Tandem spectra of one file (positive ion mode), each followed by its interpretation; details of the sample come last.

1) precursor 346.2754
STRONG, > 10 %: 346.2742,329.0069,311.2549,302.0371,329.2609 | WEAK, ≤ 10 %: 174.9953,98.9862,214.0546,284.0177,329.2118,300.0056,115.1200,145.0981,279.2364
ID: Ion formula probably C22H36NO2+. Eluted at 98 s.

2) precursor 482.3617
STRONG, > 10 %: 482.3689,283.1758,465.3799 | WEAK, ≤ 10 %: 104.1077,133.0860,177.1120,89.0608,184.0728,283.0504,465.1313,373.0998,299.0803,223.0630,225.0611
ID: Fragments with one fitting formula: 133.0860 C6H13O3+, 104.1077 C5H14NO+. Commonly read as 133.0860 (polyethylene glycol unit), 104.1077 (choline), though other structures fit. Eluted at 119 s.

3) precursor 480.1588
STRONG, > 10 %: 281.0512,223.0633,297.0810,463.1310,371.1012,355.0694,207.0312,480.1596,445.1224,266.9980,149.0434,339.2901 | WEAK, ≤ 10 %: 167.0526,341.0185
ID: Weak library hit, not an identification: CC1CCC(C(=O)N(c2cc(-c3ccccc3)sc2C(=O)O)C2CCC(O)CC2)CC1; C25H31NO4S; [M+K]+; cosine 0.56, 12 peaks. Neutral losses: NH3 to 463.1310, H2O + NH3 to 445.1224. Eluted at 121 s.

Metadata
Run type: pooled QC
Method: positive mode
Data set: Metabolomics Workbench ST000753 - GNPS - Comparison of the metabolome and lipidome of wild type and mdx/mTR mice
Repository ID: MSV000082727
